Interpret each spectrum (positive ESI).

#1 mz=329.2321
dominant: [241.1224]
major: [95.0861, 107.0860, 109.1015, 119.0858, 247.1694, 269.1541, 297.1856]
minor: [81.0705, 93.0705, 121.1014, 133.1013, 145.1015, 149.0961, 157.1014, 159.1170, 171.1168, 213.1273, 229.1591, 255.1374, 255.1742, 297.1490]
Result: Tentative composition C18H33O5+. Another ion of the same compound would help confirm this. tR 624 s.
Annotated peaks: m/z 247.1694 C16H23O2+ loss of C2H10O3; m/z 229.1591 C16H21O+; m/z 213.1273 C15H17O+; m/z 171.1168 C13H15+; m/z 159.1170 C12H15+; m/z 157.1014 C12H13+; m/z 149.0961 C10H13O+; m/z 145.1015 C11H13+; m/z 133.1013 C10H13+; m/z 121.1014 C9H13+; m/z 119.0858 C9H11+; m/z 109.1015 C8H13+; m/z 107.0860 C8H11+; m/z 95.0861 C7H11+; m/z 93.0705 C7H9+; m/z 81.0705 C6H9+

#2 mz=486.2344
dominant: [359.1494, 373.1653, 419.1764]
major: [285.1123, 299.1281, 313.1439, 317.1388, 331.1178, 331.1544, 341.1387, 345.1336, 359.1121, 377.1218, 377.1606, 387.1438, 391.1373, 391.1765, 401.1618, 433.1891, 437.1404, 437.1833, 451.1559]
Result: Ion C23H36NO10+, likely [M+NH4]+ of C23H32O10; structure open. tR 422 s.

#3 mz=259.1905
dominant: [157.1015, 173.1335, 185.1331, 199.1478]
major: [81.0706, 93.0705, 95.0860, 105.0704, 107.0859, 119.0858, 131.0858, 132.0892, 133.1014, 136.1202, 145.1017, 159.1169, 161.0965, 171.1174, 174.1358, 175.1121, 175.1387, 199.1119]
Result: Tentative composition C14H27O4+. tR 639 s.
Annotated peaks: m/z 175.1121 C12H15O+ loss of C2H12O3; m/z 173.1335 C13H17+ loss of CH10O4; m/z 171.1174 C13H15+ loss of CH12O4; m/z 161.0965 C11H13O+ loss of C3H14O3; m/z 159.1169 C12H15+; m/z 157.1015 C12H13+; m/z 145.1017 C11H13+; m/z 133.1014 C10H13+; m/z 131.0858 C10H11+; m/z 119.0858 C9H11+; m/z 107.0859 C8H11+; m/z 105.0704 C8H9+; m/z 95.0860 C7H11+; m/z 93.0705 C7H9+; m/z 81.0706 C6H9+
Candidates for C14H26O4 [M+H]+, with the chance of each: 12-acetyloxydodecanoic acid, CC(=O)OCCCCCCCCCCCC(=O)O, p=7%; Tetradecanedioic acid, O=C(O)CCCCCCCCCCCCC(=O)O, p=4%; CCCCCCCCCC(CC(=O)O)OC(C)=O (in silico), p=3%; none of these, p=86%

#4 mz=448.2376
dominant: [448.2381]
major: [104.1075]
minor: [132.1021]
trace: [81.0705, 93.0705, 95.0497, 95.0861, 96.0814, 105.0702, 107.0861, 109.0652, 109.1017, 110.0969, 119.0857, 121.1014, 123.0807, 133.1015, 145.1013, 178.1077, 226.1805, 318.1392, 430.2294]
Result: By mass alone: 145.1013 C11H13+, 133.1015 C10H13+, 132.1021 C6H14NO2+, 123.0807 C8H11O+, 121.1014 C9H13+, 119.0857 C9H11+, 110.0969 C7H12N+, 109.1017 C8H13+, 109.0652 C7H9O+, 107.0861 C8H11+, 105.0702 C8H9+, 104.1075 C5H14NO+, 96.0814 C6H10N+, 95.0861 C7H11+, 95.0497 C6H7O+, 93.0705 C7H9+, 81.0705 C6H9+. Possible markers: 104.1075 (choline). Ranked ion formulas (unconfirmed): C21H40NO5P2+ (100% of fragment height); C17H38NO12+ (94% of fragment height). tR 566 s.

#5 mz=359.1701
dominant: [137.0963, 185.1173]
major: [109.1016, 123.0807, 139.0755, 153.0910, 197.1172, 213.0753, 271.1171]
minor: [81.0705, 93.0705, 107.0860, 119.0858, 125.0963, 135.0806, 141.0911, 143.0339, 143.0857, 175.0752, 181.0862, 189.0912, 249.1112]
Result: Ion C17H27O8+, likely [M+H]+ of C17H26O8; structure open. tR 505 s.
Annotated peaks: m/z 197.1172 C11H17O3+; m/z 189.0912 C12H13O2+; m/z 185.1173 C10H17O3+; m/z 181.0862 C10H13O3+; m/z 175.0752 C11H11O2+; m/z 153.0910 C9H13O2+; m/z 143.0857 C11H11+; m/z 143.0339 C6H7O4+; m/z 141.0911 C8H13O2+; m/z 139.0755 C8H11O2+; m/z 137.0963 C9H13O+; m/z 135.0806 C9H11O+; m/z 125.0963 C8H13O+; m/z 123.0807 C8H11O+; m/z 119.0858 C9H11+; m/z 109.1016 C8H13+; m/z 107.0860 C8H11+; m/z 93.0705 C7H9+; m/z 81.0705 C6H9+

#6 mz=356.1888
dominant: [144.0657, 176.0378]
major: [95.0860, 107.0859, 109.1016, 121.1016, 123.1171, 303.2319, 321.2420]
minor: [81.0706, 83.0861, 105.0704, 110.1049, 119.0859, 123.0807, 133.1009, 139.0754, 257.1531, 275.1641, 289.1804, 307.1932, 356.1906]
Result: Ranked ion formulas (unconfirmed): C18H30NO4S+ (74% of fragment height). The first would be C18H29NO4S as [M+H]+. Assuming C18H30NO4S+: fragment formulas: 289.1804 C18H25O3+, 275.1641 C17H23O3+, 176.0378 C6H10NO3S+, 144.0657 C6H10NO3+, 139.0754 C8H11O2+, 133.1009 C10H13+, 123.1171 C9H15+, 123.0807 C8H11O+, 121.1016 C9H13+, 119.0859 C9H11+, 109.1016 C8H13+, 107.0859 C8H11+, 105.0704 C8H9+, 95.0860 C7H11+, 83.0861 C6H11+, 81.0706 C6H9+. tR 622 s.

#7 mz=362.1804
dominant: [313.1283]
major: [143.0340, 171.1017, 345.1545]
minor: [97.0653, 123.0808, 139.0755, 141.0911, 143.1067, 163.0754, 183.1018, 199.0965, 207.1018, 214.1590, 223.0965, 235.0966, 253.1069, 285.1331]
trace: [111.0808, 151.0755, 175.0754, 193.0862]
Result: Neutral losses: NH3 to 345.1545. By mass alone: 171.1017 C9H15O3+, 143.1067 C8H15O2+, 143.0340 C6H7O4+, 141.0911 C8H13O2+, 123.0808 C8H11O+, 111.0808 C7H11O+, 97.0653 C6H9O+. tR 434 s.

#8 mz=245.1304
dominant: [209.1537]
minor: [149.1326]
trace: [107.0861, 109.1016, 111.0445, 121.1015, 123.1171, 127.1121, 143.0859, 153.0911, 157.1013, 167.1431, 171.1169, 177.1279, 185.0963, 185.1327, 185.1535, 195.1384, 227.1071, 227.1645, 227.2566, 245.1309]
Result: Neutral losses: HCl to 209.1537. By mass alone: 171.1169 C13H15+, 167.1431 C11H19O+, 157.1013 C12H13+, 149.1326 C11H17+, 127.1121 C8H15O+, 121.1015 C9H13+, 109.1016 C8H13+, 107.0861 C8H11+. tR 561 s.

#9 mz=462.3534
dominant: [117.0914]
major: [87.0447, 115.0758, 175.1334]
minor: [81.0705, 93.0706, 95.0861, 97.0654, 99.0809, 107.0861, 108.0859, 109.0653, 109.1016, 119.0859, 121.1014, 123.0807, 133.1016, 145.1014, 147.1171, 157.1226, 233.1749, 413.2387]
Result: By mass alone: 157.1226 C9H17O2+, 147.1171 C11H15+, 145.1014 C11H13+, 133.1016 C10H13+, 123.0807 C8H11O+, 121.1014 C9H13+, 119.0859 C9H11+, 117.0914 C6H13O2+, 115.0758 C6H11O2+, 109.1016 C8H13+, 109.0653 C7H9O+, 107.0861 C8H11+, 99.0809 C6H11O+, 97.0654 C6H9O+, 95.0861 C7H11+, 93.0706 C7H9+, 87.0447 C4H7O2+, 81.0705 C6H9+. tR 630 s.

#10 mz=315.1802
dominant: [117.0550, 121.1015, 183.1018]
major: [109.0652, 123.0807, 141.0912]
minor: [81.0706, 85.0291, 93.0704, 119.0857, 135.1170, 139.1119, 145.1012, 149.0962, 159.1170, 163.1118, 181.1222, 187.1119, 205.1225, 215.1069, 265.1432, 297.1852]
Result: Ion C16H27O6+, likely [M+H]+ of C16H26O6; structure open. tR 527 s.
Annotated peaks: m/z 215.1069 C14H15O2+; m/z 205.1225 C13H17O2+; m/z 187.1119 C13H15O+; m/z 183.1018 C10H15O3+; m/z 181.1222 C11H17O2+; m/z 163.1118 C11H15O+; m/z 159.1170 C12H15+; m/z 149.0962 C10H13O+; m/z 145.1012 C11H13+; m/z 141.0912 C8H13O2+; m/z 139.1119 C9H15O+; m/z 135.1170 C10H15+; m/z 123.0807 C8H11O+; m/z 121.1015 C9H13+; m/z 119.0857 C9H11+; m/z 117.0550 C5H9O3+; m/z 109.0652 C7H9O+; m/z 93.0704 C7H9+; m/z 85.0291 C4H5O2+; m/z 81.0706 C6H9+

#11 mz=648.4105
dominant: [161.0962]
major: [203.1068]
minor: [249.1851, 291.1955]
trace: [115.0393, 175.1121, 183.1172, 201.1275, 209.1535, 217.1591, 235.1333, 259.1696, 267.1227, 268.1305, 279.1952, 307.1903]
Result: Ranked ion formulas (unconfirmed): C36H58NO9+ (91% of fragment height). Assuming C36H58NO9+: assigned ions: 307.1903 C18H27O4+, 291.1955 C18H27O3+, 267.1227 C14H19O5+, 249.1851 C16H25O2+, 235.1333 C14H19O3+, 217.1591 C15H21O+, 203.1068 C13H15O2+, 161.0962 C11H13O+. tR 682 s.

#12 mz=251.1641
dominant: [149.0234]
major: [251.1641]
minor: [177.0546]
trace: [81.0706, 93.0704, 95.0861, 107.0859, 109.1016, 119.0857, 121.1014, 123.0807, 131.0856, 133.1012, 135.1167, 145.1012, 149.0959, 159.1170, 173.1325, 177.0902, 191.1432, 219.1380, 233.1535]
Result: Ion C15H23O3+, likely [M+H]+ of C15H22O3; structure open. Much of the strong signal is not assigned to this ion. tR 602 s.

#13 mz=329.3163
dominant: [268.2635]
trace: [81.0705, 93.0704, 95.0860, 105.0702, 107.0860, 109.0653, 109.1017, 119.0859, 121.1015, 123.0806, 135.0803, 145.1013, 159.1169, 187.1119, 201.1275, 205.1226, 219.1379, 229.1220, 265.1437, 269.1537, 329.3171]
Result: Tentatively N,N-dimethyl-3-(tetradecanoylamino)propan-1-amine oxide, CCCCCCCCCCCCCC(=O)NCCC[N+](C)(C)[O-] or a related isomer (C19H40N2O2, [M+H]+). tR 582 s.
Annotated peaks: m/z 329.3171 C19H41N2O2+ precursor; m/z 268.2635 C17H34NO+ loss of C2H7NO; m/z 159.1169 C12H15+; m/z 145.1013 C11H13+; m/z 135.0803 C9H11O+; m/z 123.0806 C8H11O+; m/z 121.1015 C9H13+; m/z 119.0859 C9H11+; m/z 109.1017 C8H13+; m/z 109.0653 C7H9O+; m/z 107.0860 C8H11+; m/z 105.0702 C8H9+; m/z 95.0860 C7H11+; m/z 93.0704 C7H9+; m/z 81.0705 C6H9+
Candidates for C19H40N2O2 [M+H]+, with the chance of each: N,N-dimethyl-3-(tetradecanoylamino)propan-1-amine oxide, CCCCCCCCCCCCCC(=O)NCCC[N+](C)(C)[O-], p=42%; none of these, p=58%

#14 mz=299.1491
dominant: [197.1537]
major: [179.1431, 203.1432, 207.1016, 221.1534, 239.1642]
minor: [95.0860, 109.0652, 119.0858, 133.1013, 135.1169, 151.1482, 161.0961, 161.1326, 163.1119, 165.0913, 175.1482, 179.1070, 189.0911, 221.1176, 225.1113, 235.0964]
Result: Tentative composition C15H23O6+. tR 513 s.
Annotated peaks: m/z 235.0964 C13H15O4+ loss of C2H8O2; m/z 221.1534 C14H21O2+ loss of CH2O4; m/z 221.1176 C13H17O3+ loss of C2H6O3; m/z 207.1016 C12H15O3+ loss of C3H8O3; m/z 203.1432 C14H19O+ loss of CH4O5; m/z 197.1537 C12H21O2+; m/z 189.0911 C12H13O2+; m/z 179.1431 C12H19O+; m/z 179.1070 C11H15O2+; m/z 175.1482 C13H19+; m/z 165.0913 C10H13O2+; m/z 163.1119 C11H15O+; m/z 161.1326 C12H17+; m/z 161.0961 C11H13O+; m/z 151.1482 C11H19+; m/z 135.1169 C10H15+; m/z 133.1013 C10H13+; m/z 119.0858 C9H11+; m/z 109.0652 C7H9O+; m/z 95.0860 C7H11+

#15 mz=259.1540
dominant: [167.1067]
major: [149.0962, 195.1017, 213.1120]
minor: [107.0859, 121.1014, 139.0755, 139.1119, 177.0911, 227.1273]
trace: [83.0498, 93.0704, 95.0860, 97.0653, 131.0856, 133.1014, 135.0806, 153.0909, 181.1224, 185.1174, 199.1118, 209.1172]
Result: Tentatively dimethyl 4-oxoundecanedioate, COC(=O)CCCCCCC(=O)CCC(=O)OC or a related isomer (C13H22O5, [M+H]+). tR 492 s.
Annotated peaks: m/z 213.1120 C11H17O4+ loss of C2H6O; m/z 209.1172 C12H17O3+ loss of CH6O2; m/z 195.1017 C11H15O3+ loss of C2H8O2; m/z 185.1174 C10H17O3+ loss of C3H6O2; m/z 181.1224 C11H17O2+ loss of C2H6O3; m/z 177.0911 C11H13O2+ loss of C2H10O3; m/z 167.1067 C10H15O2+ loss of C3H8O3; m/z 153.0909 C9H13O2+; m/z 149.0962 C10H13O+; m/z 139.1119 C9H15O+; m/z 139.0755 C8H11O2+; m/z 135.0806 C9H11O+; m/z 133.1014 C10H13+; m/z 131.0856 C10H11+; m/z 121.1014 C9H13+; m/z 107.0859 C8H11+; m/z 97.0653 C6H9O+; m/z 95.0860 C7H11+; m/z 93.0704 C7H9+; m/z 83.0498 C5H7O+
Candidates for C13H22O5 [M+H]+, with the chance of each: dimethyl 4-oxoundecanedioate, COC(=O)CCCCCCC(=O)CCC(=O)OC, p=14%; none of these, p=86%

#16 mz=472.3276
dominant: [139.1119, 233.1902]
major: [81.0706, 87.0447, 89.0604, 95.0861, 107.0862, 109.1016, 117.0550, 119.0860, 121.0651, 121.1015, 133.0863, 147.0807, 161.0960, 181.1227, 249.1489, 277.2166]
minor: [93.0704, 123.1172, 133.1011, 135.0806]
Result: Tentative composition C25H46NO7+. tR 644 s.
Annotated peaks: m/z 277.2166 C18H29O2+; m/z 249.1489 C15H21O3+; m/z 233.1902 C16H25O+; m/z 181.1227 C11H17O2+; m/z 161.0960 C11H13O+; m/z 147.0807 C10H11O+; m/z 139.1119 C9H15O+; m/z 135.0806 C9H11O+; m/z 133.1011 C10H13+; m/z 123.1172 C9H15+; m/z 121.1015 C9H13+; m/z 121.0651 C8H9O+; m/z 119.0860 C9H11+; m/z 117.0550 C5H9O3+; m/z 109.1016 C8H13+; m/z 107.0862 C8H11+; m/z 95.0861 C7H11+; m/z 93.0704 C7H9+; m/z 87.0447 C4H7O2+; m/z 81.0706 C6H9+
Candidates for C25H42O7 [M+NH4]+, with the chance of each: GEX1Q1, COC(C(C)O)C(C)C1OC1(C)CC(C)C=CC=C(C)C1OC(CC(=O)O)CC(O)C1C, p=13%; none of these, p=87%

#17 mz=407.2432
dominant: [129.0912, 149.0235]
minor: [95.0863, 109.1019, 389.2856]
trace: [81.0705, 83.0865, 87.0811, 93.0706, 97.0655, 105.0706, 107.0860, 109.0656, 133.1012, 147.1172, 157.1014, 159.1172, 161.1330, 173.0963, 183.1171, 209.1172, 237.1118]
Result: Ion C23H35O6+, likely [M+H]+ of C23H34O6; structure open. tR 660 s.
Annotated peaks: m/z 237.1118 C13H17O4+; m/z 209.1172 C12H17O3+; m/z 183.1171 C14H15+; m/z 173.0963 C12H13O+; m/z 161.1330 C12H17+; m/z 159.1172 C12H15+; m/z 157.1014 C12H13+; m/z 149.0235 C8H5O3+; m/z 147.1172 C11H15+; m/z 133.1012 C10H13+; m/z 129.0912 C7H13O2+; m/z 109.1019 C8H13+; m/z 109.0656 C7H9O+; m/z 107.0860 C8H11+; m/z 105.0706 C8H9+; m/z 97.0655 C6H9O+; m/z 95.0863 C7H11+; m/z 93.0706 C7H9+; m/z 87.0811 C5H11O+; m/z 83.0865 C6H11+; m/z 81.0705 C6H9+

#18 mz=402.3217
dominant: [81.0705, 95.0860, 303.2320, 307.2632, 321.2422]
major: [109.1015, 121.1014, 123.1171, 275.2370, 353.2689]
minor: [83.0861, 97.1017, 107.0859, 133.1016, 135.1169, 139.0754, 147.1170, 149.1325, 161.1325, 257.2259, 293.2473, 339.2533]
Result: Ion C22H44NO5+, likely [M+NH4]+ of C22H40O5; structure open. tR 656 s.
Annotated peaks: m/z 353.2689 C21H37O4+ loss of CH7NO; m/z 339.2533 C20H35O4+ loss of C2H9NO; m/z 307.2632 C20H35O2+ loss of C2H9NO3; m/z 303.2320 C20H31O2+ loss of C2H13NO3; m/z 275.2370 C19H31O+; m/z 161.1325 C12H17+; m/z 149.1325 C11H17+; m/z 147.1170 C11H15+; m/z 139.0754 C8H11O2+; m/z 135.1169 C10H15+; m/z 133.1016 C10H13+; m/z 123.1171 C9H15+; m/z 121.1014 C9H13+; m/z 109.1015 C8H13+; m/z 107.0859 C8H11+; m/z 97.1017 C7H13+; m/z 95.0860 C7H11+; m/z 83.0861 C6H11+; m/z 81.0705 C6H9+

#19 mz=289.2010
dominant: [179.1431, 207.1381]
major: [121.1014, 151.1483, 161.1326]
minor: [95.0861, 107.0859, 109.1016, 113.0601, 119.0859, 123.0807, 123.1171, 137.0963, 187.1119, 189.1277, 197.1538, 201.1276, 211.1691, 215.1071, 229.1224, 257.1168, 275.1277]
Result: Tentative composition C15H29O5+. tR 579 s.
Annotated peaks: m/z 211.1691 C13H23O2+ loss of C2H6O3; m/z 207.1381 C13H19O2+ loss of C2H10O3; m/z 201.1276 C14H17O+ loss of CH12O4; m/z 197.1538 C12H21O2+ loss of C3H8O3; m/z 189.1277 C13H17O+; m/z 187.1119 C13H15O+; m/z 179.1431 C12H19O+; m/z 161.1326 C12H17+; m/z 151.1483 C11H19+; m/z 137.0963 C9H13O+; m/z 123.1171 C9H15+; m/z 123.0807 C8H11O+; m/z 121.1014 C9H13+; m/z 119.0859 C9H11+; m/z 113.0601 C6H9O2+; m/z 109.1016 C8H13+; m/z 107.0859 C8H11+; m/z 95.0861 C7H11+
Candidates for C15H28O5 [M+H]+, with the chance of each: methyl (3R,11R)-3-acetyloxy-11-hydroxydodecanoate, COC(=O)CC(CCCCCCCC(C)O)OC(C)=O, p=13%; dimethyl 2-(10-hydroxydecyl)propanedioate, COC(=O)C(CCCCCCCCCCO)C(=O)OC, p=3%; none of these, p=84%

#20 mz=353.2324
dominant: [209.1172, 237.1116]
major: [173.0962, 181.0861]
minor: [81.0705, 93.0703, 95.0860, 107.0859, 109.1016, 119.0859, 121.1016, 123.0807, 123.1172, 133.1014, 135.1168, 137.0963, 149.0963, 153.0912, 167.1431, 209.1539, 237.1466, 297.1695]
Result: Ion C20H33O5+, likely [M+H]+ of C20H32O5; structure open. tR 632 s.
Annotated peaks: m/z 209.1539 C13H21O2+; m/z 209.1172 C12H17O3+; m/z 181.0861 C10H13O3+; m/z 173.0962 C12H13O+; m/z 167.1431 C11H19O+; m/z 153.0912 C9H13O2+; m/z 149.0963 C10H13O+; m/z 137.0963 C9H13O+; m/z 135.1168 C10H15+; m/z 133.1014 C10H13+; m/z 123.1172 C9H15+; m/z 123.0807 C8H11O+; m/z 121.1016 C9H13+; m/z 119.0859 C9H11+; m/z 109.1016 C8H13+; m/z 107.0859 C8H11+; m/z 95.0860 C7H11+; m/z 93.0703 C7H9+; m/z 81.0705 C6H9+

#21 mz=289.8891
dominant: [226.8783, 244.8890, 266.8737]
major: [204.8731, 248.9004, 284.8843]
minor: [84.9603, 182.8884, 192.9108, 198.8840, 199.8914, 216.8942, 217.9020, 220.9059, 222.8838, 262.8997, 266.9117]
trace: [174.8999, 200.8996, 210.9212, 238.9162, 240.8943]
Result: Reads as inorganic or metal-containing ion. tR 786 s.

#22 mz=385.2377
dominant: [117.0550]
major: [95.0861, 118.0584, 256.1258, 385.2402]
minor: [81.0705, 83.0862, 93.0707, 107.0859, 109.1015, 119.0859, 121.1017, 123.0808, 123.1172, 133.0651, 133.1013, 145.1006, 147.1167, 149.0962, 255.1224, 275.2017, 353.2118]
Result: Tentative composition C24H33O4+. tR 646 s.
Annotated peaks: m/z 385.2402 C24H33O4+ precursor; m/z 353.2118 C23H29O3+ loss of CH4O; m/z 275.2017 C18H27O2+; m/z 149.0962 C10H13O+; m/z 147.1167 C11H15+; m/z 145.1006 C11H13+; m/z 133.1013 C10H13+; m/z 133.0651 C9H9O+; m/z 123.1172 C9H15+; m/z 123.0808 C8H11O+; m/z 121.1017 C9H13+; m/z 119.0859 C9H11+; m/z 117.0550 C5H9O3+; m/z 109.1015 C8H13+; m/z 107.0859 C8H11+; m/z 95.0861 C7H11+; m/z 93.0707 C7H9+; m/z 83.0862 C6H11+; m/z 81.0705 C6H9+

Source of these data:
Source given for the study: environmental samples
Mass spectrometer: Q Exactive
Setting: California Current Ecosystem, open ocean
Extract: solid-phase extraction, PPL cartridge
Material: seawater dissolved organic matter
Data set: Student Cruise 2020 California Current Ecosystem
